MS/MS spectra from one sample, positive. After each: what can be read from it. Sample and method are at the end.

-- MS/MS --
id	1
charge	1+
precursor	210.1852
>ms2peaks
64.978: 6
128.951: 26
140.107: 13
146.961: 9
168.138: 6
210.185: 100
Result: Ion formula probably C13H24NO+. Eluted at 135 s.

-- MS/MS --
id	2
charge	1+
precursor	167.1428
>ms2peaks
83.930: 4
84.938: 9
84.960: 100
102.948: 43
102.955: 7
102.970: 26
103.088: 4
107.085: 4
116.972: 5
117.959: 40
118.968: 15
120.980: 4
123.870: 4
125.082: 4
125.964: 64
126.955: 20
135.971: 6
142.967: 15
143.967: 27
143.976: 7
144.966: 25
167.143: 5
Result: Reads as inorganic or metal-containing ion. Eluted at 136 s.

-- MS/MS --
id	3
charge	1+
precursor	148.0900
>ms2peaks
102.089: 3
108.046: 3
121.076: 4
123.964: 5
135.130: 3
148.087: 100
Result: Reads as inorganic or metal-containing ion. A better scan would help confirm this. Eluted at 344 s.

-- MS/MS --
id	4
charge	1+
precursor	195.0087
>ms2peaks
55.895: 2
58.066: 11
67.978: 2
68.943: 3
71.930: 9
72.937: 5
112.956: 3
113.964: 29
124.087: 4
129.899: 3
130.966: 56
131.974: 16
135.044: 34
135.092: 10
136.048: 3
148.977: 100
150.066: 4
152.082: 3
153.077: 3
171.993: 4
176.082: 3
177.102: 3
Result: Reads as inorganic or metal-containing ion. Eluted at 346 s.

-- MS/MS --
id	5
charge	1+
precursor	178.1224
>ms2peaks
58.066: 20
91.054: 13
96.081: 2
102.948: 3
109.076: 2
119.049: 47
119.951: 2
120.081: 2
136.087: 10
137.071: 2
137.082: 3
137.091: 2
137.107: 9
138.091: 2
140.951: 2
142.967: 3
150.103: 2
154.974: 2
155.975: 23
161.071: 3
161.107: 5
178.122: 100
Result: C11H16NO+; most likely C11H16NO as [M]+. No structure assigned. Eluted at 349 s.
Peaks:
58.066 C3H8N+
91.054 C7H7+ (loss of C4H9NO)
119.049 C8H7O+ (loss of C3H9N)
178.122 C11H16NO+ precursor
Possible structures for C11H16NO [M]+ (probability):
15% trimethyl(phenacyl)azanium, C[N+](C)(C)CC(=O)c1ccccc1
13% (2-formylphenyl)methyl-trimethylazanium, C[N+](C)(C)Cc1ccccc1C=O
4% (4-formylphenyl)methyl-trimethylazanium, C[N+](C)(C)Cc1ccc(C=O)cc1
68% something else

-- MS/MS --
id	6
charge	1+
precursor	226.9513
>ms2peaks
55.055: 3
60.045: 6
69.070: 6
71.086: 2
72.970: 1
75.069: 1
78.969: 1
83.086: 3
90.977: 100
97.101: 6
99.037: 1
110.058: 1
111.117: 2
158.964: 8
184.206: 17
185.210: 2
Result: Probably not a sample metabolite as such: salt cluster ion, C3H3O6Na4+. Eluted at 354 s.

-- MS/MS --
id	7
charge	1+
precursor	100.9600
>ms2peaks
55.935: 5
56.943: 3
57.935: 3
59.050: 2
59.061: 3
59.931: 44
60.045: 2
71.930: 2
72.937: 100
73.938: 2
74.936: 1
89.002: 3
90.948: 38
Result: Reads as inorganic or metal-containing ion. Eluted at 373 s.

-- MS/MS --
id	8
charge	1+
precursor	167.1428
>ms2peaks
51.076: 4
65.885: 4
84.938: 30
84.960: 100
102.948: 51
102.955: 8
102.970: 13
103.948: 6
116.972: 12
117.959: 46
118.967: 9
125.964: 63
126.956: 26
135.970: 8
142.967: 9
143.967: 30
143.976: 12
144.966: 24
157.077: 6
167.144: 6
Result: Reads as inorganic or metal-containing ion. Eluted at 617 s.

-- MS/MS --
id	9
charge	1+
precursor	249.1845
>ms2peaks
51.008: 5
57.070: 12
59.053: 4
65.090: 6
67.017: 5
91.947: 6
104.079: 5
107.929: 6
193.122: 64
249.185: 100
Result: [M+H]+ of C16H24O2; best candidate, uncertain: 3',5'-Bis(tert-butyl)-4'-hydroxyacetophenone, CC(=O)c1cc(C(C)(C)C)c(O)c(C(C)(C)C)c1. Eluted at 633 s.
Peaks:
57.070 C4H9+
193.122 C12H17O2+ (loss of C4H8)
249.185 C16H25O2+ precursor
Possible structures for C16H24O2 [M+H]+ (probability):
57% 3',5'-Bis(tert-butyl)-4'-hydroxyacetophenone, CC(=O)c1cc(C(C)(C)C)c(O)c(C(C)(C)C)c1
10% 4-tert-butyl-2,2,6,7-tetramethyl-3H-1-benzofuran-5-ol, Cc1c(C)c2c(c(C(C)(C)C)c1O)CC(C)(C)O2
33% something else

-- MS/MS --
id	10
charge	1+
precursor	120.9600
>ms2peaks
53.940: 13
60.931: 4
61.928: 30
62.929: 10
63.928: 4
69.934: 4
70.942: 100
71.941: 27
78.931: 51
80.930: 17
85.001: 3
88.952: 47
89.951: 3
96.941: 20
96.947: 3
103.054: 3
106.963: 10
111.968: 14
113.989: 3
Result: Reads as inorganic or metal-containing ion. Eluted at 846 s.

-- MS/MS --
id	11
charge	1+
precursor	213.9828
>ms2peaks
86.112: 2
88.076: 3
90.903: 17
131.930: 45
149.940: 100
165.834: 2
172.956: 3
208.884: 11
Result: Reads as inorganic or metal-containing ion. Eluted at 848 s.

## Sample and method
MS platform: Q Exactive
Method: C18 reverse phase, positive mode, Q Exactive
Run type: blank
Dataset: ONR Primary - Stool
